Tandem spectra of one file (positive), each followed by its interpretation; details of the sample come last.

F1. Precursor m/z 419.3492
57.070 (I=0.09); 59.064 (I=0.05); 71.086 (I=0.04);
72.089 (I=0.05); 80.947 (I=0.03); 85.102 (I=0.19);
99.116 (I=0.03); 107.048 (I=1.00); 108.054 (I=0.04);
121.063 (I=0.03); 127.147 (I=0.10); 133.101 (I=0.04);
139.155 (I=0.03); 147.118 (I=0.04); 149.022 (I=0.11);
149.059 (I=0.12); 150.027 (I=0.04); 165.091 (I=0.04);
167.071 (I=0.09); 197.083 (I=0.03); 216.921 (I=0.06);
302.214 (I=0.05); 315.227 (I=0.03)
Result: Likely formula C27H46O3 ([M+H]+, ion C27H47O3+). Class: Fatty Acyls. It comes off at 1391 s.
Possible structures for C27H46O3 [M+H]+ (probability): octadecyl 3-(4-hydroxyphenyl)propanoate, CCCCCCCCCCCCCCCCCCOC(=O)CCc1ccc(O)cc1 29%; something else 71%

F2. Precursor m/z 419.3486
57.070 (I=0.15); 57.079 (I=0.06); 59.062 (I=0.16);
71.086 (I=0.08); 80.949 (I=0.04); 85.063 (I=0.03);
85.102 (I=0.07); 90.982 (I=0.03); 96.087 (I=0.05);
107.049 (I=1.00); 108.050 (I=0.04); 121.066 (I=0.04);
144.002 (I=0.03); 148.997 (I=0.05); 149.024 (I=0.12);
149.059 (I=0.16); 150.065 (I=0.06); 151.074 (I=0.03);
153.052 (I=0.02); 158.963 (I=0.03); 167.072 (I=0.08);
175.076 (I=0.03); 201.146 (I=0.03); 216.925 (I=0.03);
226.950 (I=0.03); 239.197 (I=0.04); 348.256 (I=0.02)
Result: Likely formula C27H46O3 ([M+H]+, ion C27H47O3+). A better scan would help confirm this. It comes off at 1391 s.
Possible structures for C27H46O3 [M+H]+ (probability): octadecyl 3-(4-hydroxyphenyl)propanoate, CCCCCCCCCCCCCCCCCCOC(=O)CCc1ccc(O)cc1 30%; 3-(4-octadecoxyphenyl)propanoic acid, CCCCCCCCCCCCCCCCCCOc1ccc(CCC(=O)O)cc1 3%; something else 67%

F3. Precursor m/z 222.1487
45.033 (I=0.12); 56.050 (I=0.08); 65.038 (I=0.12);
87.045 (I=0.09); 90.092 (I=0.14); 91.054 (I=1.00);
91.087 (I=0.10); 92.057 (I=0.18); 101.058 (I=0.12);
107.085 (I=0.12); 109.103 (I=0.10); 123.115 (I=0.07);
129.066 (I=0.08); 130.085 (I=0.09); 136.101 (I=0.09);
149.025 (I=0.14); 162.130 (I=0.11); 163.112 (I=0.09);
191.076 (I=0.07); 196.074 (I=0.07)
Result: Best ion formula, uncertain: C13H20NO2+. A better scan would help confirm this. It comes off at 1394 s.

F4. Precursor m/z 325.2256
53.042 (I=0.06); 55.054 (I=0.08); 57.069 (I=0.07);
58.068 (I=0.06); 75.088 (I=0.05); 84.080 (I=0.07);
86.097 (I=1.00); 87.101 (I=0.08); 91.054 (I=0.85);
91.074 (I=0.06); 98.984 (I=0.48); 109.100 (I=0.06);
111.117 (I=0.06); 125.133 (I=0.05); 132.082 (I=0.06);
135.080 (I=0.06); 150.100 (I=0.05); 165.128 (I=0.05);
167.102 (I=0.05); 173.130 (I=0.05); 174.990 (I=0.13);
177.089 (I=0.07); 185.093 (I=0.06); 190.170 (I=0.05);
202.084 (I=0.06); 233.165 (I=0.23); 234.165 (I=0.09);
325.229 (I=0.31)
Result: [M]+ of C21H29N2O, probably Denatonium, CC[N+](CC)(CC(=O)Nc1c(C)cccc1C)Cc1ccccc1. Class: Carboxylic acids and derivatives. It comes off at 1398 s.
Possible structures for C21H29N2O [M]+ (probability): Denatonium, CC[N+](CC)(CC(=O)Nc1c(C)cccc1C)Cc1ccccc1 86%; something else 14%

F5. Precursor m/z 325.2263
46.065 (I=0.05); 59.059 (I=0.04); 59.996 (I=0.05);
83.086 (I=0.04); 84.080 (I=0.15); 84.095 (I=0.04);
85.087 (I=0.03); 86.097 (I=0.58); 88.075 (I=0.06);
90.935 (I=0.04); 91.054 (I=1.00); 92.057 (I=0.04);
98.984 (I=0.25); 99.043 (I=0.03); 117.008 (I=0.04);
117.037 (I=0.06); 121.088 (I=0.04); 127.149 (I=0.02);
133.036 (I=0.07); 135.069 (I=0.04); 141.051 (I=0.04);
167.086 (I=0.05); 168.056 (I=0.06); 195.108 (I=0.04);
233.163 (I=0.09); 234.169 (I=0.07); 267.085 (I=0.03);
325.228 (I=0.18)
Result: [M]+ of C21H29N2O, probably Denatonium, CC[N+](CC)(CC(=O)Nc1c(C)cccc1C)Cc1ccccc1. Class: Carboxylic acids and derivatives. It comes off at 1398 s.
Possible structures for C21H29N2O [M]+ (probability): Denatonium, CC[N+](CC)(CC(=O)Nc1c(C)cccc1C)Cc1ccccc1 86%; something else 14%

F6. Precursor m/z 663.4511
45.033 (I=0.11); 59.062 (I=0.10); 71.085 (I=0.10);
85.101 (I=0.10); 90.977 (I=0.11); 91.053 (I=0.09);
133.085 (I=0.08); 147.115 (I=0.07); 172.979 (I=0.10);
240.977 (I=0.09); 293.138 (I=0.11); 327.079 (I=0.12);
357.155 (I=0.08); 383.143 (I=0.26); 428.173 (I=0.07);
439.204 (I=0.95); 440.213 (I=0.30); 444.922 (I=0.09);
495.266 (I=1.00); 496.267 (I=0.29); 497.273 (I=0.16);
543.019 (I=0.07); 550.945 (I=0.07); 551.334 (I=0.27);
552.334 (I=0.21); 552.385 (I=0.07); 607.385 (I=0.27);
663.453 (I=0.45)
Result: [M+H]+ of C42H63O4P; a weak lead is Tris(2,4-di-tert-butylphenyl)phosphate, CC(C)(C)c1ccc(OP(=O)(Oc2ccc(C(C)(C)C)cc2C(C)(C)C)Oc2ccc(C(C)(C)C)cc2C(C)(C)C)c(C(C)(C)C)c1 or something close to it. Class: Organic phosphoric acids and derivatives. It comes off at 1399 s.
Possible structures for C42H63O4P [M+H]+ (probability): Tris(2,4-di-tert-butylphenyl)phosphate, CC(C)(C)c1ccc(OP(=O)(Oc2ccc(C(C)(C)C)cc2C(C)(C)C)Oc2ccc(C(C)(C)C)cc2C(C)(C)C)c(C(C)(C)C)c1 36%; something else 64%

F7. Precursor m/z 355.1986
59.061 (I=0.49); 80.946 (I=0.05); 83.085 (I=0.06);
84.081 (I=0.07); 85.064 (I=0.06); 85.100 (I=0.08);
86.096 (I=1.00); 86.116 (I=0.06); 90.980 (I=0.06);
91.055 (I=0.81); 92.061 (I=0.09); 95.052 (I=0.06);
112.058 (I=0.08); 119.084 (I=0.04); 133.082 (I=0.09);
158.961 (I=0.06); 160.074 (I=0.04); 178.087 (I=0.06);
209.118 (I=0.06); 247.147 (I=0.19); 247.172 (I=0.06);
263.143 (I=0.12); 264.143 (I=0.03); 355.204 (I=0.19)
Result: The ion is C21H27N2O3+. A better scan would help confirm this. It comes off at 1401 s.

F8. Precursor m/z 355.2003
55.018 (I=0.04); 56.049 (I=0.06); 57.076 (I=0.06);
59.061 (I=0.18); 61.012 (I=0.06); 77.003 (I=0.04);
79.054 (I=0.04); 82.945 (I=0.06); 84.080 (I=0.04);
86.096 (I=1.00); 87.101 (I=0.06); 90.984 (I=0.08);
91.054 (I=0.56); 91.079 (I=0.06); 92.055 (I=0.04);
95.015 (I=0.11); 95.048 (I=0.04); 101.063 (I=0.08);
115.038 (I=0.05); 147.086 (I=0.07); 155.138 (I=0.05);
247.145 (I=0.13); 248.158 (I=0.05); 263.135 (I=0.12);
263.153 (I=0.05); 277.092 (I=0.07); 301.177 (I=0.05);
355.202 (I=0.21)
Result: The ion is C21H27N2O3+. A better scan would help confirm this. It comes off at 1401 s.

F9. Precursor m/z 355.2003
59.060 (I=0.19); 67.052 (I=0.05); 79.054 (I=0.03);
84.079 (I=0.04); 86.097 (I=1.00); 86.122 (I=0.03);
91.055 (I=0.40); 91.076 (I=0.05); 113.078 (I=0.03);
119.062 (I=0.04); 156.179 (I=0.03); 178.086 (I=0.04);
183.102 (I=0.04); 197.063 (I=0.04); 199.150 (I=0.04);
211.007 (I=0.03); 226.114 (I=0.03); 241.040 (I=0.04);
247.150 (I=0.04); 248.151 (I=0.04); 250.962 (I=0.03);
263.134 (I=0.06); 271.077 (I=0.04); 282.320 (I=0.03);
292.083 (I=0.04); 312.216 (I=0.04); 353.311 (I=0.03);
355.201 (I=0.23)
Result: The ion is C21H27N2O3+. A better scan would help confirm this. It comes off at 1401 s.

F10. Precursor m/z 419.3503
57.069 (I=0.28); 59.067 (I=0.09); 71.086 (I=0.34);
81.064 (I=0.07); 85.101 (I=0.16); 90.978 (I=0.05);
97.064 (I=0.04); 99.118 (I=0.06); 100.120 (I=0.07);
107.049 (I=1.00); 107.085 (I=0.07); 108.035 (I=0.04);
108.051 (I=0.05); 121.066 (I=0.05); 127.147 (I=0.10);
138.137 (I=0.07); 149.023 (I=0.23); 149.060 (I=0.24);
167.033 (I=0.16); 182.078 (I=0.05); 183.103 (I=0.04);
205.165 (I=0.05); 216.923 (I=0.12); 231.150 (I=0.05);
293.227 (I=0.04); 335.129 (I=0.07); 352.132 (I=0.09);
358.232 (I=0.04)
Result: Likely formula C27H46O3 ([M+H]+, ion C27H47O3+). It comes off at 1404 s.
Possible structures for C27H46O3 [M+H]+ (probability): octadecyl 3-(4-hydroxyphenyl)propanoate, CCCCCCCCCCCCCCCCCCOC(=O)CCc1ccc(O)cc1 29%; something else 71%

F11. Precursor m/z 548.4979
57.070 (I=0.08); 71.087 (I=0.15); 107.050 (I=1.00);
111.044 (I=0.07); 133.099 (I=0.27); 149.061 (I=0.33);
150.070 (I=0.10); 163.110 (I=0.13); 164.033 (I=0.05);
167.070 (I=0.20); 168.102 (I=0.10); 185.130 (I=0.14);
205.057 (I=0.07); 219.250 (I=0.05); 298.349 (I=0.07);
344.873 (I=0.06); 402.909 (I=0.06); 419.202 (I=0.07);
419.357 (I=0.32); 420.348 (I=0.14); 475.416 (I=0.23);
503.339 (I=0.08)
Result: Best ion formula, uncertain: C35H66NO3+. A better scan would help confirm this. It comes off at 1404 s.

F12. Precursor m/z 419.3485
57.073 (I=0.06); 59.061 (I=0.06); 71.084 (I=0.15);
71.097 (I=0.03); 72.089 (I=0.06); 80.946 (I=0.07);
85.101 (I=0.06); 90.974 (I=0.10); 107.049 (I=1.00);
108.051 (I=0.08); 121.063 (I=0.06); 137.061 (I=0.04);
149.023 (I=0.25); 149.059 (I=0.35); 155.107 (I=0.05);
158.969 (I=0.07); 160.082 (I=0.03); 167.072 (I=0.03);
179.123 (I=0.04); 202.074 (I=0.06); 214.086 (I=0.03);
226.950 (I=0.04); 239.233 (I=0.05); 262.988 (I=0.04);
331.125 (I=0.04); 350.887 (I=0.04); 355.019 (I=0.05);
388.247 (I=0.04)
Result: Likely formula C27H46O3 ([M+H]+, ion C27H47O3+). A better scan would help confirm this. It comes off at 1405 s.
Possible structures for C27H46O3 [M+H]+ (probability): octadecyl 3-(4-hydroxyphenyl)propanoate, CCCCCCCCCCCCCCCCCCOC(=O)CCc1ccc(O)cc1 30%; 3-(4-octadecoxyphenyl)propanoic acid, CCCCCCCCCCCCCCCCCCOc1ccc(CCC(=O)O)cc1 3%; something else 67%

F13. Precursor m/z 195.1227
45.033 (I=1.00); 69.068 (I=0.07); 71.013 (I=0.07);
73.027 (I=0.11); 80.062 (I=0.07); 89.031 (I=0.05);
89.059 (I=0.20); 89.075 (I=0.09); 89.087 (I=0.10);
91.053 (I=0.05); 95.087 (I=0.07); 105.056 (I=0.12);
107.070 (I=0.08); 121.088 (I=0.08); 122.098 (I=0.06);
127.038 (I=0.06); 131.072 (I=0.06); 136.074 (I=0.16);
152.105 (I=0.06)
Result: Low-mass fragments fit 107.070 C4H11O3+, 89.059 C4H9O2+, 45.033 C2H5O+. Commonly read as 89.059 (polyethylene glycol unit), though other structures fit. It comes off at 1409 s.

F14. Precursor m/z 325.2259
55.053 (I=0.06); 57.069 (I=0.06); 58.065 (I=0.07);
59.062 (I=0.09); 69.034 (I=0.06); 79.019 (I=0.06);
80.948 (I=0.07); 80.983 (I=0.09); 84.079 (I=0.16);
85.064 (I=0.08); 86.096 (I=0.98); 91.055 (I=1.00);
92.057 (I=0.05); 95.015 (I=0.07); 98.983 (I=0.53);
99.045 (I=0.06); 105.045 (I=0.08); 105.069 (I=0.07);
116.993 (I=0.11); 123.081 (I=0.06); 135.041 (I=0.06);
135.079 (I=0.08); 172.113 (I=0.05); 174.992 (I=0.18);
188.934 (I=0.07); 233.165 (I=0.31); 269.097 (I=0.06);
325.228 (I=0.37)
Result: [M]+ of C21H29N2O, probably Denatonium, CC[N+](CC)(CC(=O)Nc1c(C)cccc1C)Cc1ccccc1. It comes off at 1411 s.
Possible structures for C21H29N2O [M]+ (probability): Denatonium, CC[N+](CC)(CC(=O)Nc1c(C)cccc1C)Cc1ccccc1 86%; something else 14%

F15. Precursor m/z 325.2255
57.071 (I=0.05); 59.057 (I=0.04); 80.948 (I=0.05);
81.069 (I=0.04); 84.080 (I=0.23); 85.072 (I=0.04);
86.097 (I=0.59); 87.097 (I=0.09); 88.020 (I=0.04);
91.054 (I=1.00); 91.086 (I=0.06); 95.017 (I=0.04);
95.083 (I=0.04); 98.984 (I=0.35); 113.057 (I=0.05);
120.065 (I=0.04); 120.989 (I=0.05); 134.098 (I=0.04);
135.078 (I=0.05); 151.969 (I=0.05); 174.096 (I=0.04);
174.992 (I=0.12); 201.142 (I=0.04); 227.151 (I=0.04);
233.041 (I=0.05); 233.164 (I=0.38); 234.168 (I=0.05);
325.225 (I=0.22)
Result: [M]+ of C21H29N2O, probably Denatonium, CC[N+](CC)(CC(=O)Nc1c(C)cccc1C)Cc1ccccc1. It comes off at 1411 s.
Possible structures for C21H29N2O [M]+ (probability): Denatonium, CC[N+](CC)(CC(=O)Nc1c(C)cccc1C)Cc1ccccc1 87%; something else 13%

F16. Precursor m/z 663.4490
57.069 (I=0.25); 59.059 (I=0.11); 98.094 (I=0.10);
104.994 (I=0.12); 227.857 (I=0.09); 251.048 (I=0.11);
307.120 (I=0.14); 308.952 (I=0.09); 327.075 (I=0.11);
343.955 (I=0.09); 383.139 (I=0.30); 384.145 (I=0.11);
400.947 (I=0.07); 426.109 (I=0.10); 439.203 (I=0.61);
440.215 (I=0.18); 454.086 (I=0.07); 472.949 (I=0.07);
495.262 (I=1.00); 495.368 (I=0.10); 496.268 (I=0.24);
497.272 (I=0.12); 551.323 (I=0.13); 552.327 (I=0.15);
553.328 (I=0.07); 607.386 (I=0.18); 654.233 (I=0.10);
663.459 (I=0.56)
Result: Tentative formulas, best first: C44H59N2O3+ (score 0.10, explains 48%). Low-mass fragments fit 57.069 C4H9+. It comes off at 1411 s.

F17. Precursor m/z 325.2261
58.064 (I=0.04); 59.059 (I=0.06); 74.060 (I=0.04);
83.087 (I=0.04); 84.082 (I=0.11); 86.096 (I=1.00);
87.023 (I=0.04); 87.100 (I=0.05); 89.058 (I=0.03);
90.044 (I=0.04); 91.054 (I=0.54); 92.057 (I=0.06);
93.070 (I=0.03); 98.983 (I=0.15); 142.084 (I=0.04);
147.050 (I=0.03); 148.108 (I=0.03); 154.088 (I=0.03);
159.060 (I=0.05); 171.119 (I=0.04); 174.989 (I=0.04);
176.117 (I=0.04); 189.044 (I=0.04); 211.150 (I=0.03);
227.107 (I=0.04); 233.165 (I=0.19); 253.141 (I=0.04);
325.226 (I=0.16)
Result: [M]+ of C21H29N2O, probably Denatonium, CC[N+](CC)(CC(=O)Nc1c(C)cccc1C)Cc1ccccc1. A better scan would help confirm this. It comes off at 1412 s.
Possible structures for C21H29N2O [M]+ (probability): Denatonium, CC[N+](CC)(CC(=O)Nc1c(C)cccc1C)Cc1ccccc1 84%; something else 16%

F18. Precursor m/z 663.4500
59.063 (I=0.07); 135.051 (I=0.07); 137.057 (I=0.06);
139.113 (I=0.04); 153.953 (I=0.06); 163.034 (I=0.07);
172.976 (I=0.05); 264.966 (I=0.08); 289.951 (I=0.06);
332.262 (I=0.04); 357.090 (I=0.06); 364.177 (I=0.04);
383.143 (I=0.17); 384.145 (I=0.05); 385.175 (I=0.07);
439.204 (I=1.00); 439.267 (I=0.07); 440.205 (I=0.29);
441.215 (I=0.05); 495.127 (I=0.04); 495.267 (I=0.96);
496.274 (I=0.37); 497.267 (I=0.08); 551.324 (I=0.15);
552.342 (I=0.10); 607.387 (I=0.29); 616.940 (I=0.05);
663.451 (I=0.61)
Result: [M+H]+ of C42H63O4P, probably Tris(2,4-di-tert-butylphenyl)phosphate, CC(C)(C)c1ccc(OP(=O)(Oc2ccc(C(C)(C)C)cc2C(C)(C)C)Oc2ccc(C(C)(C)C)cc2C(C)(C)C)c(C(C)(C)C)c1. It comes off at 1412 s.
Possible structures for C42H63O4P [M+H]+ (probability): Tris(2,4-di-tert-butylphenyl)phosphate, CC(C)(C)c1ccc(OP(=O)(Oc2ccc(C(C)(C)C)cc2C(C)(C)C)Oc2ccc(C(C)(C)C)cc2C(C)(C)C)c(C(C)(C)C)c1 79%; something else 21%

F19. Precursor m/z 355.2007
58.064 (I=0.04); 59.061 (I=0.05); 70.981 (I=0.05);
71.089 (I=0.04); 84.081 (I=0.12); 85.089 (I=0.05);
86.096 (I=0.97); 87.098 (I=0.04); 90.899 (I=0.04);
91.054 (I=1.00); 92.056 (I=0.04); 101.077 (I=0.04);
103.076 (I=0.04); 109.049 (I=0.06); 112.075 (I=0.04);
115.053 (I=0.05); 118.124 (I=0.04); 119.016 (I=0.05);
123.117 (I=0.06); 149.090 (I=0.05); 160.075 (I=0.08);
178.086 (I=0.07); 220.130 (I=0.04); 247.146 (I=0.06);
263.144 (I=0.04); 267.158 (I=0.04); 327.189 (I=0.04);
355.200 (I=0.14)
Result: The ion is C21H27N2O3+. A better scan would help confirm this. It comes off at 1413 s.

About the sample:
Species: Nepenthes x ventrata
Instrument: Bruker Daltonics maXis series
Study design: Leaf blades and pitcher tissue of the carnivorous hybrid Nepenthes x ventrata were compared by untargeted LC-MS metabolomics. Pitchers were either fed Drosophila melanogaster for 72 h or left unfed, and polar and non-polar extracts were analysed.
Time: 0 h
Extract: non-polar (MTBE)
Method: diluted 1:10 injection, positive mode
Treatment: untreated (no prey)
Material: leaf blade
Dataset: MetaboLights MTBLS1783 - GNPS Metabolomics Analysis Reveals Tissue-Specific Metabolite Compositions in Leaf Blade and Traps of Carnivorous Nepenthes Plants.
Tags: GNPS Metabolomics MetaboLights
Accession: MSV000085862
